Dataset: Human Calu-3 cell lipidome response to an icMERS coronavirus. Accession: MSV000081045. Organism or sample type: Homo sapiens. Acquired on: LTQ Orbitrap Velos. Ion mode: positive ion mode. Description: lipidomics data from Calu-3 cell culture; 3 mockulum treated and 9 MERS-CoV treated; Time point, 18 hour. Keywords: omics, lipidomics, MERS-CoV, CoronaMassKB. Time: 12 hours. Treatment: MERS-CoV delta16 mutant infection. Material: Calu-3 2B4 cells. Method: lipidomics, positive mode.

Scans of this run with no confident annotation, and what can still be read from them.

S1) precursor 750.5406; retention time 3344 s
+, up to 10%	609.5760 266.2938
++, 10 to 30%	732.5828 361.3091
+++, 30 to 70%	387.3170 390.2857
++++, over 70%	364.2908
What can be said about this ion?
Best ion formula, uncertain: C43H77NO7P+. This scan alone may not settle the call. Confidence 0.77.

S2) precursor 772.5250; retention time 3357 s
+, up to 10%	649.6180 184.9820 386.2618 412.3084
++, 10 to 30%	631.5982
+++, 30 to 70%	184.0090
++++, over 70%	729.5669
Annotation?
Best ion formula, uncertain: C43H76NNaO7P+. This scan alone may not settle the call. Some main peaks are unassigned, so the spectrum may be mixed.

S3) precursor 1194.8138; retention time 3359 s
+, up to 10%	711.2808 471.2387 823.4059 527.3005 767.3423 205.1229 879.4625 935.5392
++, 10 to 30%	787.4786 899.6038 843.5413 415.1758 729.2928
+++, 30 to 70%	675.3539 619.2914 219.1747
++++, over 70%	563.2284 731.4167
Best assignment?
Best ion formula, uncertain: C73H112NO12+. Confidence 0.35.
Assigned peaks: 219.1747 C15H23O+; 415.1758 C23H27O7+; 471.2387 C27H35O7+; 675.3539 C40H51O9+; 729.2928 C41H45O12+; 731.4167 C44H59O9+; 787.4786 C48H67O9+; 843.5413 C52H75O9+; 899.6038 C56H83O9+

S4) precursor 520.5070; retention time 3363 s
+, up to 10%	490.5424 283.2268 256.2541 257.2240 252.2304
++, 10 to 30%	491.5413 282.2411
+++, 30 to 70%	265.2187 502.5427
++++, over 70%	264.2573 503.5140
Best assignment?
Best ion formula, uncertain: C34H66NO2+. This scan alone may not settle the call. Some main peaks are unassigned, so the spectrum may be mixed.

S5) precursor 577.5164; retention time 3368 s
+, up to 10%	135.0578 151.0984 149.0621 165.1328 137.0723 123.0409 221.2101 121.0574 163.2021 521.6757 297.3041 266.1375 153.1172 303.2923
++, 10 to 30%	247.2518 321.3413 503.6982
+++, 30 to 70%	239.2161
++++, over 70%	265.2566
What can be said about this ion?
Best ion formula, uncertain: C37H69O4+. This scan alone may not settle the call.

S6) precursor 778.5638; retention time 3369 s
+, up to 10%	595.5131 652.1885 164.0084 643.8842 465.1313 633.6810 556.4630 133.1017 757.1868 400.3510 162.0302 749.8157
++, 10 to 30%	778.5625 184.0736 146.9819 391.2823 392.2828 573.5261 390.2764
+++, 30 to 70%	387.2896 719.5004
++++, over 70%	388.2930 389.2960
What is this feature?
Best ion formula, uncertain: C45H79NO7P+. What was isolated is the M+2 isotope of that ion. Confidence 0.78.

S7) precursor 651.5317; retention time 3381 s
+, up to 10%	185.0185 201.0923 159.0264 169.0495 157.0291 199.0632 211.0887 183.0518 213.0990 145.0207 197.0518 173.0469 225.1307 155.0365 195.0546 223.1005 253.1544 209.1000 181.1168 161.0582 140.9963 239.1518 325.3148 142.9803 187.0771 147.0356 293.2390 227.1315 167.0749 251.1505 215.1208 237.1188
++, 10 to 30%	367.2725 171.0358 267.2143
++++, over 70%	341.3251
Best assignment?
Composition C43H71O4+; not identified further. This scan alone may not settle the call. Some main peaks are unassigned, so the spectrum may be mixed.

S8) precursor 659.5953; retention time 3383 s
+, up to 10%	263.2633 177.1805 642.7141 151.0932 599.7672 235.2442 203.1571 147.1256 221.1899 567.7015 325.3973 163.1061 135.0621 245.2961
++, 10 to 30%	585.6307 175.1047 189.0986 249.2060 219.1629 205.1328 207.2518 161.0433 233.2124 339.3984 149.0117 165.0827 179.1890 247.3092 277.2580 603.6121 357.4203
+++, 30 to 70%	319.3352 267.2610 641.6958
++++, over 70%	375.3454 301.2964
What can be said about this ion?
Best ion formula, uncertain: C43H79O4+.

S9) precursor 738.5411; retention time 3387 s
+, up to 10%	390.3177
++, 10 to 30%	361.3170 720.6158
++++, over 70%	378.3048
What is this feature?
Composition C42H77NO7P+; not identified further. Likely class: Glycerophospholipids. This scan alone may not settle the call. Confidence 0.98.

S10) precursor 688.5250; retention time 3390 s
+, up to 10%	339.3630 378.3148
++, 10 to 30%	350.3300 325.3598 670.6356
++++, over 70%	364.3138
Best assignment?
C38H75NO7P+; most likely C38H74NO7P as [M+H]+. No structure assigned. Likely class: Glycerophospholipids. This scan alone may not settle the call. Confidence 0.93.
Assigned peaks: 339.3630 C23H47O+

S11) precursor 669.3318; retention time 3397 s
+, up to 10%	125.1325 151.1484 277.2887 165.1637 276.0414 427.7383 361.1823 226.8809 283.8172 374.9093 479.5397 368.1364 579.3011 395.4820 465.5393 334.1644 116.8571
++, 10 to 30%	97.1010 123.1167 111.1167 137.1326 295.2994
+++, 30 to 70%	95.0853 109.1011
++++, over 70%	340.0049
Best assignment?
Fragments with one fitting formula: 151.1484 C11H19+, 137.1326 C10H17+, 125.1325 C9H17+, 123.1167 C9H15+, 111.1167 C8H15+, 109.1011 C8H13+, 97.1010 C7H13+, 95.0853 C7H11+.

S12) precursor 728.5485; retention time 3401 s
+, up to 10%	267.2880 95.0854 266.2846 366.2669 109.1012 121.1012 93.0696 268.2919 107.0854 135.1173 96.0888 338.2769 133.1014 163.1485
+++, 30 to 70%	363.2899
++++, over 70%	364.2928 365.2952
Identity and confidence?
Fragments with one fitting formula: 109.1012 C8H13+, 95.0854 C7H11+.

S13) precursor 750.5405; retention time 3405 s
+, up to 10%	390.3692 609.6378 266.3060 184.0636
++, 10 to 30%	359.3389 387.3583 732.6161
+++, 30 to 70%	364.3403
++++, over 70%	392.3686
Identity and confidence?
Composition C43H77NO7P+; not identified further. This scan alone may not settle the call.

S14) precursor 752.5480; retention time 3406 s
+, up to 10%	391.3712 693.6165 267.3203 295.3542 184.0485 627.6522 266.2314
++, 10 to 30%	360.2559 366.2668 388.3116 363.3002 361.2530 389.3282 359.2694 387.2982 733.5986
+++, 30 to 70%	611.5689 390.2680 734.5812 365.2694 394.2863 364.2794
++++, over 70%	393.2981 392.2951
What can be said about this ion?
Best ion formula, uncertain: C43H77NO7P+. What was isolated is the M+2 isotope of that ion. Confidence 0.61.

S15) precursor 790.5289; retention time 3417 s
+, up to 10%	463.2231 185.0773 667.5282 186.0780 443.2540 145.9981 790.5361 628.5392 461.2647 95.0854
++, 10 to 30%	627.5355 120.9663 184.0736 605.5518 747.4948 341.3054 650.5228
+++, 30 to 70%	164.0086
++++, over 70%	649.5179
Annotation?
C43H78NNaO8P+; most likely C43H78NO8P as [M+Na]+. No structure assigned. Likely class: Glycerophospholipids. Confidence 0.82.
Assigned peaks: 164.0086 C2H8NNaO4P+; 341.3054 C21H41O3+; 463.2231 C23H37NaO6P+; 605.5518 C39H73O4+; 747.4948 C41H73NaO8P+; 790.5361 C43H78NNaO8P+ (precursor)

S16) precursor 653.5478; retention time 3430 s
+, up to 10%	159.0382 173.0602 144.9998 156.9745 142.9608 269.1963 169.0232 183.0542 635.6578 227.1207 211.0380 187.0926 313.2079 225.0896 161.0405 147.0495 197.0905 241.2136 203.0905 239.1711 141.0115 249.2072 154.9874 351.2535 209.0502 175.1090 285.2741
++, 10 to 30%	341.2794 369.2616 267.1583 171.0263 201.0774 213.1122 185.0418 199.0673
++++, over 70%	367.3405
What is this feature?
Composition C43H73O4+; not identified further. This scan alone may not settle the call. Some main peaks are unassigned, so the spectrum may be mixed.
